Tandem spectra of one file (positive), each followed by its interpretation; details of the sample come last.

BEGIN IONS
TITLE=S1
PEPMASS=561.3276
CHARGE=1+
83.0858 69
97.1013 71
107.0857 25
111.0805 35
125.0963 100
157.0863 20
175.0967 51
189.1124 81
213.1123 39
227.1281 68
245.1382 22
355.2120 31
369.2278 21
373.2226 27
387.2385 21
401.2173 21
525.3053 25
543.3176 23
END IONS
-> Best ion formula, uncertain: C28H49O11+. Observed at 4.9 min.
Fragment ions: 543.3176 = C28H47O10+; 525.3053 = C28H45O9+; 401.2173 = C20H33O8+; 387.2385 = C20H35O7+; 373.2226 = C19H33O7+; 369.2278 = C20H33O6+; 355.2120 = C19H31O6+; 245.1382 = C12H21O5+; 227.1281 = C12H19O4+; 213.1123 = C11H17O4+; 189.1124 = C9H17O4+; 175.0967 = C8H15O4+; 157.0863 = C8H13O3+; 125.0963 = C8H13O+; 111.0805 = C7H11O+; 107.0857 = C8H11+; 97.1013 = C7H13+; 83.0858 = C6H11+

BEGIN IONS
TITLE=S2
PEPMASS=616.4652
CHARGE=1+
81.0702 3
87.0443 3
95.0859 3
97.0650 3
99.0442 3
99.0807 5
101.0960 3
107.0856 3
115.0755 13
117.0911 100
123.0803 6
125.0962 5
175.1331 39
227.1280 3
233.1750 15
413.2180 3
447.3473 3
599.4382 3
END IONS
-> [M+NH4]+ of C30H62O11; best candidate, uncertain: PPG (10), CC(O)COC(C)COC(C)COC(C)COC(C)COC(C)COC(C)COC(C)COC(C)COC(C)CO. Observed at 4.9 min.
Fragment ions: 233.1750 = C12H25O4+; 175.1331 = C9H19O3+; 125.0962 = C8H13O+; 123.0803 = C8H11O+; 117.0911 = C6H13O2+; 115.0755 = C6H11O2+; 99.0807 = C6H11O+
Chance of each structure for C30H62O11 [M+NH4]+: PPG (10), CC(O)COC(C)COC(C)COC(C)COC(C)COC(C)COC(C)COC(C)COC(C)COC(C)CO, p=0.69; CC(O)COC(C)COC(C)COC(C)COC(C)COCC(C)OCC(C)OCC(C)OCC(C)OCC(C)O, p=0.07; not listed, p=0.24

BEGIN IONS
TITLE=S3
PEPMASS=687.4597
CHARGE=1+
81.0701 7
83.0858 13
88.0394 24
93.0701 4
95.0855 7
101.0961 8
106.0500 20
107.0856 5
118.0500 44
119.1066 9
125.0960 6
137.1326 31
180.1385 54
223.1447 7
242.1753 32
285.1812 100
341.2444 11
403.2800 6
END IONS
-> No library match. Candidate ion formulas, none certain: C39H63N2O8+ 0.26. Low-mass fragments fit 137.1326 C10H17+, 125.0960 C8H13O+, 119.1066 C6H15O2+, 118.0500 C4H8NO3+, 106.0500 C3H8NO3+, 101.0961 C6H13O+, 95.0855 C7H11+, 88.0394 C3H6NO2+, 83.0858 C6H11+, 81.0701 C6H9+. Observed at 5.0 min.

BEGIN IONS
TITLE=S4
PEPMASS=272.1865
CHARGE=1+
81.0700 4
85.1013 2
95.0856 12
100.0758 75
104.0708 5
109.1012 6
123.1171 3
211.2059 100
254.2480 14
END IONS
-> Best ion formula, uncertain: C14H26NO4+. Observed at 5.0 min.

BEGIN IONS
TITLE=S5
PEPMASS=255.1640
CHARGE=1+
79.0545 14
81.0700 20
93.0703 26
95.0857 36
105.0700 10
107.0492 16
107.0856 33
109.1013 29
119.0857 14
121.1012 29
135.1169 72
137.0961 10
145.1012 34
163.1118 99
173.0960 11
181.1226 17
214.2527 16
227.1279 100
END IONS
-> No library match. No formula scored well. Low-mass fragments fit 135.1169 C10H15+, 121.1012 C9H13+, 119.0857 C9H11+, 109.1013 C8H13+, 107.0856 C8H11+, 105.0700 C8H9+, 95.0857 C7H11+, 93.0703 C7H9+, 81.0700 C6H9+, 79.0545 C6H7+. Observed at 5.0 min.

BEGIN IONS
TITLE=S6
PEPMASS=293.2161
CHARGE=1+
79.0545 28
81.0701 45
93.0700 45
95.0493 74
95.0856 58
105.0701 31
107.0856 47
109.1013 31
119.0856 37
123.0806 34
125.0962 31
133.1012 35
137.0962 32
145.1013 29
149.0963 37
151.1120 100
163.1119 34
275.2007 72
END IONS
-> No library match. No formula scored well. Low-mass fragments fit 93.0700 C7H9+, 81.0701 C6H9+, 79.0545 C6H7+. Observed at 5.0 min.

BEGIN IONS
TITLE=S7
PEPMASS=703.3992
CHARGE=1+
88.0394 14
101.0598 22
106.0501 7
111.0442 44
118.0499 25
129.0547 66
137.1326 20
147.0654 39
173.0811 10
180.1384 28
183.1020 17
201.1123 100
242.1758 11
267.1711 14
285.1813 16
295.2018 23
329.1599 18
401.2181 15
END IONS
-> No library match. Candidate ion formulas, none certain: C38H59N2O8S+ 0.42. Low-mass fragments fit 173.0811 C8H13O4+, 147.0654 C6H11O4+, 137.1326 C10H17+, 129.0547 C6H9O3+, 118.0499 C4H8NO3+, 111.0442 C6H7O2+, 106.0501 C3H8NO3+, 101.0598 C5H9O2+, 88.0394 C3H6NO2+. Observed at 5.0 min.

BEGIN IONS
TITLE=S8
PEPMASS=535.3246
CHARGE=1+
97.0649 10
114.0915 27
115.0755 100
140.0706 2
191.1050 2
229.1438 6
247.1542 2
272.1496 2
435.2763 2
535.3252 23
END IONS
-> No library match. No formula scored well. Low-mass fragments fit 115.0755 C6H11O2+, 114.0915 C6H12NO+, 97.0649 C6H9O+. Observed at 5.0 min.

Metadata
Organism listed for the study: Homo sapiens
MS platform: Q Exactive
Study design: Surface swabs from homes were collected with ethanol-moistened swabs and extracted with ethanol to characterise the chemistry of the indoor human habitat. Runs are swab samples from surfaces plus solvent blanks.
Material: surface swab
Extract: ethanol
Setting: house
Study: Homechem LCMS data
Accession: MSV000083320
